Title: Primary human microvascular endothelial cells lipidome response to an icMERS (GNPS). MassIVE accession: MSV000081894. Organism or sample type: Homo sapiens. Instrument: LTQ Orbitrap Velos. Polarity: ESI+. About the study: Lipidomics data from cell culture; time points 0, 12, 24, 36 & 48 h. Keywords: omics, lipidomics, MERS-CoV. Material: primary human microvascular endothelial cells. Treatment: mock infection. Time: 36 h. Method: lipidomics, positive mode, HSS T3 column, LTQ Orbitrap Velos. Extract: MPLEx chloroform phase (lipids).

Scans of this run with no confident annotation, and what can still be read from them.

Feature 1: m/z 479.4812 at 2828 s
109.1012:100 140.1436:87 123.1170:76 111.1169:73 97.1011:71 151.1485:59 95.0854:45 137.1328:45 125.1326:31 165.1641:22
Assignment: Low-mass fragments fit 165.1641 C12H21+, 151.1485 C11H19+, 140.1436 C9H18N+, 137.1328 C10H17+, 125.1326 C9H17+, 123.1170 C9H15+, 111.1169 C8H15+, 109.1012 C8H13+, 97.1011 C7H13+, 95.0854 C7H11+.

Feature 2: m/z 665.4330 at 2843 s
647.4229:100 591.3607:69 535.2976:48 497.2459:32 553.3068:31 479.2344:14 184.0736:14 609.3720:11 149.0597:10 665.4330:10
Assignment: Unknown.

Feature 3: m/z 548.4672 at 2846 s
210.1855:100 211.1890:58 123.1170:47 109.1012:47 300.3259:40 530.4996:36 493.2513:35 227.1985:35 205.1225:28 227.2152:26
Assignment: Low-mass fragments fit 123.1170 C9H15+, 109.1012 C8H13+.

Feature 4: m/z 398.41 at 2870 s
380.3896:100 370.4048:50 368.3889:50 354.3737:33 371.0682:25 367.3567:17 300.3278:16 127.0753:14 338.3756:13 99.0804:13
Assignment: Not annotated.

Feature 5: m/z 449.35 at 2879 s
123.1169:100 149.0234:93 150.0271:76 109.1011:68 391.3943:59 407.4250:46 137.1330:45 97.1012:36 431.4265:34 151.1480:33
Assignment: Low-mass fragments fit 151.1480 C11H19+, 137.1330 C10H17+, 123.1169 C9H15+, 109.1011 C8H13+, 97.1012 C7H13+.

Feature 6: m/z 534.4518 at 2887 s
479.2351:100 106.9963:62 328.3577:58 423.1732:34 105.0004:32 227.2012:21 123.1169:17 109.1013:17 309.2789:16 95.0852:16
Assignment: Low-mass fragments fit 123.1169 C9H15+, 109.1013 C8H13+, 95.0852 C7H11+.

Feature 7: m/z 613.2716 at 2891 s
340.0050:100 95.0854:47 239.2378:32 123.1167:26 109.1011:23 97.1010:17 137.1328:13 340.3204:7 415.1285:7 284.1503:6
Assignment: Low-mass fragments fit 137.1328 C10H17+, 123.1167 C9H15+, 109.1011 C8H13+, 97.1010 C7H13+, 95.0854 C7H11+.

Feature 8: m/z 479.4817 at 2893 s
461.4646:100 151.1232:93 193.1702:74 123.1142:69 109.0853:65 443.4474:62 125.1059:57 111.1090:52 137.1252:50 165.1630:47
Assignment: Low-mass fragments fit 165.1630 C12H21+, 151.1232 C9H15N2+.

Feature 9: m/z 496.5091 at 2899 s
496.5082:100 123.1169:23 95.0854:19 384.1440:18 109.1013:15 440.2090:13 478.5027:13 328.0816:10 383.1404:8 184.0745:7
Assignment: Low-mass fragments fit 123.1169 C9H15+, 109.1013 C8H13+, 95.0854 C7H11+.

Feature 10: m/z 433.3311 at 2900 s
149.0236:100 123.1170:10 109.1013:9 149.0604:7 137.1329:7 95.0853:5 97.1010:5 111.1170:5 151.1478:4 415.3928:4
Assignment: Low-mass fragments fit 137.1329 C10H17+, 123.1170 C9H15+, 111.1170 C8H15+, 109.1013 C8H13+, 97.1010 C7H13+, 95.0853 C7H11+.

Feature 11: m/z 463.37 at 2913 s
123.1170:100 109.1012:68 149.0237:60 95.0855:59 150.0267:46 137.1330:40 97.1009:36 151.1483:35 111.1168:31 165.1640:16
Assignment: Low-mass fragments fit 165.1640 C12H21+, 151.1483 C11H19+, 137.1330 C10H17+, 123.1170 C9H15+, 111.1168 C8H15+, 109.1012 C8H13+, 97.1009 C7H13+, 95.0855 C7H11+.

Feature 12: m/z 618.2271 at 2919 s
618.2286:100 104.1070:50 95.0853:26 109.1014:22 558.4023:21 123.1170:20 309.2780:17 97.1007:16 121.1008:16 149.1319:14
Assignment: Low-mass fragments fit 149.1319 C11H17+, 123.1170 C9H15+, 121.1008 C9H13+, 109.1014 C8H13+, 104.1070 C5H14NO+, 97.1007 C7H13+, 95.0853 C7H11+. Often a marker: 104.1070 (choline); isomers are possible.

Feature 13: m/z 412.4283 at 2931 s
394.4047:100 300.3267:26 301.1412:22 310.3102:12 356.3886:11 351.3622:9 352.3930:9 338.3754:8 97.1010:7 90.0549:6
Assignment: Low-mass fragments fit 97.1010 C7H13+, 90.0549 C3H8NO2+.

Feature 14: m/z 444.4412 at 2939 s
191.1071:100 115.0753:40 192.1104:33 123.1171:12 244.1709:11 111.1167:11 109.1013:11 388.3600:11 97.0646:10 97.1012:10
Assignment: Low-mass fragments fit 123.1171 C9H15+, 111.1167 C8H15+, 109.1013 C8H13+, 97.1012 C7H13+.

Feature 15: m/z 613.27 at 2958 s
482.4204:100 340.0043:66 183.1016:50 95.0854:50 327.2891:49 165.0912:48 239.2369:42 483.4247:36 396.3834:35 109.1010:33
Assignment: Low-mass fragments fit 109.1010 C8H13+, 95.0854 C7H11+.

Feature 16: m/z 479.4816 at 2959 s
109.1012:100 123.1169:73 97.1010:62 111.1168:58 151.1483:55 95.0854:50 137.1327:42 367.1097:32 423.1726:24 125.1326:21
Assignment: Low-mass fragments fit 151.1483 C11H19+, 137.1327 C10H17+, 125.1326 C9H17+, 123.1169 C9H15+, 111.1168 C8H15+, 109.1012 C8H13+, 97.1010 C7H13+, 95.0854 C7H11+.

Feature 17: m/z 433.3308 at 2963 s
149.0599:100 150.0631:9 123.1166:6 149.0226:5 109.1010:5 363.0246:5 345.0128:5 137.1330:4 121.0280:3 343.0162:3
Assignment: Low-mass fragments fit 123.1166 C9H15+, 109.1010 C8H13+.

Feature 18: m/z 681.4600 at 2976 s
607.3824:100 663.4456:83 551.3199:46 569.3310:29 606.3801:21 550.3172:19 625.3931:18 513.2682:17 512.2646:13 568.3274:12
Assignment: No confident match or formula.

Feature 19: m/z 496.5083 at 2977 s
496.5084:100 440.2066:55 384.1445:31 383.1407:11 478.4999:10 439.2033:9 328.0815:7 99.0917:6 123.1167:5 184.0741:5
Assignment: Low-mass fragments fit 123.1167 C9H15+, 99.0917 C5H11N2+.

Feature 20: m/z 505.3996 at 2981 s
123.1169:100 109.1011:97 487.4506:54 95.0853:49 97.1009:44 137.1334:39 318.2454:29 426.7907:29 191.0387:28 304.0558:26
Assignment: Low-mass fragments fit 137.1334 C10H17+, 123.1169 C9H15+, 109.1011 C8H13+, 97.1009 C7H13+, 95.0853 C7H11+.

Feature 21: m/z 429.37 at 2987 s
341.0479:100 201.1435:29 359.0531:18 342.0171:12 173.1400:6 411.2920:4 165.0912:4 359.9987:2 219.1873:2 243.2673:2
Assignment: Likely siloxane background ion. This scan alone may not settle the call. Estimated probability 0.93.

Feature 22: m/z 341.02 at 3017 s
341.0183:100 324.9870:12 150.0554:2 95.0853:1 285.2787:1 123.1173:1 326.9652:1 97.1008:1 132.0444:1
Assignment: Low-mass fragments fit 123.1173 C9H15+, 97.1008 C7H13+, 95.0853 C7H11+.

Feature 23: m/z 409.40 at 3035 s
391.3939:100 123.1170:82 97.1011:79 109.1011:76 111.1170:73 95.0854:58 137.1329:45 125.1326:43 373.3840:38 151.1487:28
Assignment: Low-mass fragments fit 151.1487 C11H19+, 137.1329 C10H17+, 125.1326 C9H17+, 123.1170 C9H15+, 111.1170 C8H15+, 109.1011 C8H13+, 97.1011 C7H13+, 95.0854 C7H11+.

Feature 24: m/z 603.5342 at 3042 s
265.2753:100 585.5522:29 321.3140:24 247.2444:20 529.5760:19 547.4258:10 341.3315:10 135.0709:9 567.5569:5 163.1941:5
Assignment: No confident match or formula.

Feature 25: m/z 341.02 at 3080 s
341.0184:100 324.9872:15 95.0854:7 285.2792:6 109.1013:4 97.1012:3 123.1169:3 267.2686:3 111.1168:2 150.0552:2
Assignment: Low-mass fragments fit 123.1169 C9H15+, 111.1168 C8H15+, 109.1013 C8H13+, 97.1012 C7H13+, 95.0854 C7H11+.

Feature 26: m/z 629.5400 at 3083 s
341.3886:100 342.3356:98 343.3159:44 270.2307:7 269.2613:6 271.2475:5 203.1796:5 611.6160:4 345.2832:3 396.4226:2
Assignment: Best ion formula, uncertain: C41H71O4+. What was isolated is the M+2 isotope of that ion.

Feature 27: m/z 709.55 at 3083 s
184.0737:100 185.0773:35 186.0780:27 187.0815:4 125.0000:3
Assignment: No confident match or formula.

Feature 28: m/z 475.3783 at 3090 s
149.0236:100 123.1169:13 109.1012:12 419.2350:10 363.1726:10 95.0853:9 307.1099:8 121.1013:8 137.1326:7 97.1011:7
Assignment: Low-mass fragments fit 137.1326 C10H17+, 123.1169 C9H15+, 121.1013 C9H13+, 109.1012 C8H13+, 97.1011 C7H13+, 95.0853 C7H11+.

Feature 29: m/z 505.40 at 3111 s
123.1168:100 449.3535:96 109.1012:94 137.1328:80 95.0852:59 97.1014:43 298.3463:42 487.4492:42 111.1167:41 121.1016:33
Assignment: Low-mass fragments fit 137.1328 C10H17+, 123.1168 C9H15+, 121.1016 C9H13+, 111.1167 C8H15+, 109.1012 C8H13+, 97.1014 C7H13+, 95.0852 C7H11+.

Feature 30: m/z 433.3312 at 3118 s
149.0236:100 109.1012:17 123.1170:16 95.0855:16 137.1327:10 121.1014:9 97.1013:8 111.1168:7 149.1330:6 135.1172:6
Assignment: Low-mass fragments fit 149.1330 C11H17+, 137.1327 C10H17+, 135.1172 C10H15+, 123.1170 C9H15+, 121.1014 C9H13+, 111.1168 C8H15+, 109.1012 C8H13+, 97.1013 C7H13+, 95.0855 C7H11+.
